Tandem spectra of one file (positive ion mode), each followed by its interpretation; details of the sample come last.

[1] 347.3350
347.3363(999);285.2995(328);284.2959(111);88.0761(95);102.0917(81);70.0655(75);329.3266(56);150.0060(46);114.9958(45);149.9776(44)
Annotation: Tentative composition C20H44NO3+. What was isolated is the M+1 isotope of that ion. Elutes at 1.8 min. Collision energy 35.

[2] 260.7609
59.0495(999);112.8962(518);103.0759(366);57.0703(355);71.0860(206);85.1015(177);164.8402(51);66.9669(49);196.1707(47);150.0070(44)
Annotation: Unassigned. The spectrum may be mixed. Elutes at 1.7 min. Collision energy 35.

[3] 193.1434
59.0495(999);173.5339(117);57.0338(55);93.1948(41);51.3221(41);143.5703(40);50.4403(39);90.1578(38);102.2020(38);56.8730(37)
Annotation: C9H21O4+; most likely C9H20O4 as [M+H]+. No structure assigned. Class: Organooxygen compounds. Estimated probability 0.97. Elutes at 1.8 min. Collision energy 35.
Annotated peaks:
- m/z 59.0495 C3H7O+ (loss of C6H14O3)
- m/z 57.0338 C3H5O+ (loss of C6H16O3)
Candidates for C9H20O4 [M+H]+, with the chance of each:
- 0.19 2-[2-(2-hydroxypropoxy)propoxy]propan-1-ol, CC(O)COC(C)COC(C)CO
- 0.10 1-[2-(2-hydroxypropoxy)propoxy]propan-2-ol, CC(O)COCC(C)OCC(C)O
- 0.07 3-[3-(3-hydroxypropoxy)propoxy]propan-1-ol, OCCCOCCCOCCCO
- 0.64 not listed

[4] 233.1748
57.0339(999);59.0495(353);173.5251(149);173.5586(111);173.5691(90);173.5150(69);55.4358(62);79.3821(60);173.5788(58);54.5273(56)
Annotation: Composition C12H25O4+; not identified further. Estimated probability 0.96. Elutes at 1.8 min. Collision energy 35.
Annotated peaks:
- m/z 59.0495 C3H7O+ (loss of C9H18O3)
- m/z 57.0339 C3H5O+ (loss of C9H20O3)
Candidates, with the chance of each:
- 0.05 Tetrapropylene glycol, CC(O)COC(C)COC(C)COC(C)CO as [M+H-H2O]+
- 0.05 CC=COCC(C)OCC(C)OCC(C)O as [M+H]+
- 0.04 CC=COC(C)COCC(C)OCC(C)O as [M+H]+ (in silico)
- 0.04 3-[3-(3-prop-2-enoxypropoxy)propoxy]propan-1-ol, C=CCOCCCOCCCOCCCO as [M+H]+
- 0.82 not listed

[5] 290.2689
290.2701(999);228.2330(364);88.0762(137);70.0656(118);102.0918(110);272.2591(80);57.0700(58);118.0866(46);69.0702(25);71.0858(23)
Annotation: [M+H]+ of C16H35NO3; a weak lead is 2-[decyl-[2-(2-hydroxyethoxy)ethyl]amino]ethanol, CCCCCCCCCCN(CCO)CCOCCO or something close to it. Class: Organonitrogen compounds. Estimated probability 0.68. Elutes at 1.9 min. Collision energy 35.
Annotated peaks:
- m/z 290.2701 C16H36NO3+ (precursor)
- m/z 272.2591 C16H34NO2+ (loss of H2O)
- m/z 228.2330 C14H30NO+ (loss of C2H6O2)
- m/z 118.0866 C5H12NO2+ (loss of C11H24O)
- m/z 102.0918 C5H12NO+ (loss of C11H24O2)
- m/z 88.0762 C4H10NO+
- m/z 71.0858 C5H11+
- m/z 70.0656 C4H8N+
- m/z 69.0702 C5H9+
- m/z 57.0700 C4H9+
Candidates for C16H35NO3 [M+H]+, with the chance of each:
- 0.68 2-[decyl-[2-(2-hydroxyethoxy)ethyl]amino]ethanol, CCCCCCCCCCN(CCO)CCOCCO
- 0.32 not listed

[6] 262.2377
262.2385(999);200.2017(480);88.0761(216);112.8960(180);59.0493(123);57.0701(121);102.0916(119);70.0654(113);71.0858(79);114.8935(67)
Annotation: Tentatively 2-[2-(2-hydroxyethoxy)ethyl-octylamino]ethanol, CCCCCCCCN(CCO)CCOCCO (C14H31NO3, [M+H]+). Estimated probability 0.67. Elutes at 1.9 min. Collision energy 35.
Annotated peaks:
- m/z 262.2385 C14H32NO3+ (precursor)
- m/z 200.2017 C12H26NO+ (loss of C2H6O2)
- m/z 102.0916 C5H12NO+ (loss of C9H20O2)
- m/z 88.0761 C4H10NO+ (loss of C10H22O2)
- m/z 71.0858 C5H11+ (loss of C9H21NO3)
- m/z 70.0654 C4H8N+ (loss of C10H24O3)
- m/z 59.0493 C3H7O+
- m/z 57.0701 C4H9+
Candidates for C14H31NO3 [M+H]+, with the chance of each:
- 0.67 2-[2-(2-hydroxyethoxy)ethyl-octylamino]ethanol, CCCCCCCCN(CCO)CCOCCO
- 0.33 not listed

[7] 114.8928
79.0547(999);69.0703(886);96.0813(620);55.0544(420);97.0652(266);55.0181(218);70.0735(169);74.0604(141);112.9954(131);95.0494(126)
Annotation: Unassigned. The spectrum may be mixed. Elutes at 1.7 min. Collision energy 35.

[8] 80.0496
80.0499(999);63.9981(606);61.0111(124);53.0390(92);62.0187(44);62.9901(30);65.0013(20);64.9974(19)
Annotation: Tentative composition C5H6N+. Elutes at 1.7 min. Collision energy 35.

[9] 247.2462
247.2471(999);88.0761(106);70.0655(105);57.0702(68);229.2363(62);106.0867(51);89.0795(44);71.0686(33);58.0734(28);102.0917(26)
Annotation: Tentative composition C14H32NO2+. What was isolated is the M+1 isotope of that ion. Estimated probability 0.89. Elutes at 1.9 min. Collision energy 35.

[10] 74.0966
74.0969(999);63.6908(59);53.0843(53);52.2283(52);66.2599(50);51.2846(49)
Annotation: Tentative composition C4H12N+. Possibly formed in the source. Elutes at 1.9 min. Collision energy 35.

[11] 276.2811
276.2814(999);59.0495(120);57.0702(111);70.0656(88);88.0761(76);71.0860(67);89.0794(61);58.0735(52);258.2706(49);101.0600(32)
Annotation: Tentative composition C16H36NO2+. What was isolated is the M+2 isotope of that ion. Estimated probability 0.86. Elutes at 1.8 min. Collision energy 35.

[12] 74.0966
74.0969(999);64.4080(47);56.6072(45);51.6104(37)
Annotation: Tentative composition C4H12N+. Possibly formed in the source. Elutes at 1.8 min. Collision energy 35.

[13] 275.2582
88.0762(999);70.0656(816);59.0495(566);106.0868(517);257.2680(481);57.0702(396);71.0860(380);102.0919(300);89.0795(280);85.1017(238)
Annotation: Unassigned. The spectrum may be mixed. Elutes at 1.8 min. Collision energy 35.

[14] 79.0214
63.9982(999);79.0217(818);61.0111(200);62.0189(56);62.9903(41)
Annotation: Likely Dimethyl sulfoxide, C[S+](C)[O-] or a close isomer (C2H6OS, [M+H]+). Estimated probability 0.87. Elutes at 1.8 min. Collision energy 35.
Annotated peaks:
- m/z 79.0217 C2H7OS+ (precursor)
- m/z 62.9903 CH3OS+ (loss of CH4)
- m/z 61.0111 C2H5S+ (loss of H2O)
Candidates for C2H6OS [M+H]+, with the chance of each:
- 0.45 Dimethyl sulfoxide, C[S+](C)[O-]
- 0.55 not listed

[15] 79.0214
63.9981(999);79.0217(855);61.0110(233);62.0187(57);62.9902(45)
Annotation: Likely Dimethyl sulfoxide, C[S+](C)[O-] or a close isomer (C2H6OS, [M+H]+). Estimated probability 0.87. Elutes at 1.9 min. Collision energy 35.
Annotated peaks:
- m/z 79.0217 C2H7OS+ (precursor)
- m/z 62.9902 CH3OS+ (loss of CH4)
- m/z 61.0110 C2H5S+ (loss of H2O)
Candidates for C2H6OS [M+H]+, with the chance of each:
- 0.45 Dimethyl sulfoxide, C[S+](C)[O-]
- 0.55 not listed

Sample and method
Sample origin: Vibrio cholerae
MS platform: Thermo Fusion Orbitrap
Sample: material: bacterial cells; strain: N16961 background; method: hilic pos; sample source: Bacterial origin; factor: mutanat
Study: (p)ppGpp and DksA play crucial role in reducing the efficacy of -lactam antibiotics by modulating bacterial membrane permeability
